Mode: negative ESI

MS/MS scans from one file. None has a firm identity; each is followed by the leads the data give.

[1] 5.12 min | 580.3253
78.959;18[O3P-] 277.217;12[C18H29O2-] 295.228;61[C18H31O3-] 520.305;100[C25H47NO8P- (C2H4O2 lost)]
Which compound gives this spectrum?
Tentatively the lipid LPC 18:2;O (C26H50NO8P, [M+HCOO]-).

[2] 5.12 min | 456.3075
236.105;4[C13H16O4-•] 293.176;37[C17H25O4- (C6H17N3O2 lost)] 294.179;6 456.308;100[C23H42N3O6- precursor]
Identity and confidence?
C23H42N3O6-; most likely C23H43N3O6 as [M-H]-. No structure assigned. This scan alone may not settle the call.

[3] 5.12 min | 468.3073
58.029;7[C2H4NO-] 130.088;58[C6H12NO2-] 185.166;35[C10H21N2O-] 242.188;16[C12H24N3O2-] 328.188;18[C15H26N3O5- (C9H16O lost)] 342.204;10[C16H28N3O5- (C8H14O lost)] 468.308;100[C24H42N3O6- precursor]
Which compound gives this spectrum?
C24H42N3O6-; most likely C24H43N3O6 as [M-H]-. No structure assigned.

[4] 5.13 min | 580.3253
183.103;4[C10H15O3-] 195.139;7[C12H19O2-] 277.217;8[C18H29O2-] 295.228;30[C18H31O3-] 520.305;100[C25H47NO8P- (C2H4O2 lost)] 580.326;39[C27H51NO10P- precursor]
What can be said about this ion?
Tentatively the lipid LPC 18:2;O (C26H50NO8P, [M+HCOO]-).

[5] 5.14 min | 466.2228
175.077;16[C11H11O2-] 220.062;28[C11H10NO4-] 232.098;4[C13H14NO3-] 351.111;22[C20H17NO5-•] 363.184;4 364.119;7[C21H18NO5- (C6H14O lost)] 366.135;21[C21H20NO5- (C6H12O lost)] 390.171;10[C24H24NO4- (C3H8O2 lost)] 397.153;33[C22H23NO6-•] 407.174;39[C24H25NO5-•] 422.197;100[C25H28NO5- (C2H4O lost)]
Annotation?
C27H32NO6-; most likely C27H33NO6 as [M-H]-. No structure assigned.

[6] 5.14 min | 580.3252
183.139;5[C11H19O2-] 195.139;6[C12H19O2-] 277.217;10[C18H29O2-] 295.228;35[C18H31O3-] 520.305;100[C25H47NO8P- (C2H4O2 lost)] 580.326;37[C27H51NO10P- precursor]
Which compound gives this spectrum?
Tentatively the lipid LPC 18:2;O (C26H50NO8P, [M+HCOO]-).

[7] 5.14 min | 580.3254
171.103;7[C9H15O3-] 224.070;5[C7H15NO5P-] 277.217;13[C18H29O2-] 295.228;27[C18H31O3-] 520.305;100[C25H47NO8P- (C2H4O2 lost)] 580.326;35[C27H51NO10P- precursor]
What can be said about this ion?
Tentatively the lipid LPC 18:2;O (C26H50NO8P, [M+HCOO]-).

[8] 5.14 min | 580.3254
195.139;12[C12H19O2-] 277.217;13[C18H29O2-] 295.228;58[C18H31O3-] 520.305;100[C25H47NO8P- (C2H4O2 lost)] 580.328;42[C27H51NO10P- precursor]
Annotation?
Tentatively the lipid LPC 18:2;O (C26H50NO8P, [M+HCOO]-).

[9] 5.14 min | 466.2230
175.076;20[C11H11O2-] 177.092;7[C11H13O2-] 220.062;59[C11H10NO4-] 232.098;5[C13H14NO3-] 351.111;25[C20H17NO5-•] 363.184;5 364.119;8[C21H18NO5- (C6H14O lost)] 366.135;22[C21H20NO5- (C6H12O lost)] 390.171;10[C24H24NO4- (C3H8O2 lost)] 397.153;67[C22H23NO6-•] 407.174;42[C24H25NO5-•] 422.197;100[C25H28NO5- (C2H4O lost)]
What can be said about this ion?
C27H32NO6-; most likely C27H33NO6 as [M-H]-. No structure assigned.

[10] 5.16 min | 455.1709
117.019;9[C4H5O4-] 171.103;15[C9H15O3-] 183.139;14[C11H19O2-] 193.135;5 267.177;9 309.193;6 311.166;13[C20H23O3- (C5H4O5 lost)] 313.188;22 327.204;57 355.155;17[C21H23O5- (C4H4O3 lost)] 367.192;35[C23H27O4- (C2O4 lost)] 411.182;31[C24H27O6- (CO2 lost)] 455.171;100[C25H27O8- precursor]
Identity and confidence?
The ion is C25H27O8-. Likely class: Furopyrans.

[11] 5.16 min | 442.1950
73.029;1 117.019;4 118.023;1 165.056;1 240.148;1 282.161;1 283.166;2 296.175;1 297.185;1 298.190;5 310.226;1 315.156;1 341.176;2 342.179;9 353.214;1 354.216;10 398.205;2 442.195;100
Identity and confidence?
The ion is C25H29O7-. The selected precursor is its M+1 isotope peak.

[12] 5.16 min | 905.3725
117.020;5[C4H5O4-] 297.186;9[C20H25O2-] 314.153;3 341.176;10[C21H25O4-] 353.212;12[C23H29O3-] 441.192;38[C25H29O7-] 905.374;100[C50H58NaO14- precursor]
Which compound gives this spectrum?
Tentative composition C50H58NaO14-. This ion alone may not settle the call.

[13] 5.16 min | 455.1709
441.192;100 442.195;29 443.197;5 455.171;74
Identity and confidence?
The ion is C25H27O8-. This scan alone may not settle the call. Some main peaks are unassigned, so the spectrum may be mixed.

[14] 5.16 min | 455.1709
59.013;3[C2H3O2-] 71.014;3[C3H3O2-] 73.029;9[C3H5O2-] 85.029;2[C4H5O2-] 113.024;6[C5H5O3-] 117.020;14[C4H5O4-] 135.082;2[C9H11O-] 159.083;2[C11H11O-] 161.097;4[C11H13O-] 185.097;2[C13H13O-] 211.113;2[C15H15O-] 225.129;3[C16H17O-] 227.144;2[C16H19O-] 237.129;4[C17H17O-] 251.144;6[C18H19O-] 253.124;2[C17H17O2-] 265.159;4[C19H21O- (C6H6O7 lost)] 267.143;2 267.175;9[C19H23O- (C6H4O7 lost)] 271.171;3[C18H23O2- (C7H4O6 lost)] 293.154;2[C20H21O2- (C5H6O6 lost)] 305.190;2[C22H25O- (C3H2O7 lost)] 309.150;2[C20H21O3- (C5H6O5 lost)] 311.128;2[C19H19O4- (C6H8O4 lost)] 311.165;11[C20H23O3- (C5H4O5 lost)] 323.200;5 328.133;3 339.197;2[C22H27O3- (C3O5 lost)] 355.155;40[C21H23O5- (C4H4O3 lost)] 367.192;37[C23H27O4- (C2O4 lost)] 383.187;2[C23H27O5- (C2O3 lost)] 385.166;4[C22H25O6- (C3H2O2 lost)] 411.181;12[C24H27O6- (CO2 lost)] 427.177;11[C24H27O7- (CO lost)] 455.171;100[C25H27O8- precursor]
Best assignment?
The ion is C25H27O8-. This scan alone may not settle the call.

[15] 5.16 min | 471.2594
125.097;30[C8H13O-] 165.129;3[C11H17O-] 183.139;23[C11H19O2-] 187.098;23[C9H15O4-] 227.129;7[C12H19O4-] 243.123;3[C12H19O5-] 261.135;8[C12H21O6-] 301.166;3[C15H25O6- (C9H14O3 lost)] 471.260;100[C24H39O9- precursor]
Annotation?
Tentative composition C24H39O9-.

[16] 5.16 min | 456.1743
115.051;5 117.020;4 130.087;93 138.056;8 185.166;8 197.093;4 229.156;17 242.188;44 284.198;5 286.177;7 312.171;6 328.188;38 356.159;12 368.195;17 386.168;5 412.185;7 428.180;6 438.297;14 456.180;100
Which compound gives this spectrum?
The ion is C25H27O8-. The selected precursor is its M+1 isotope peak.
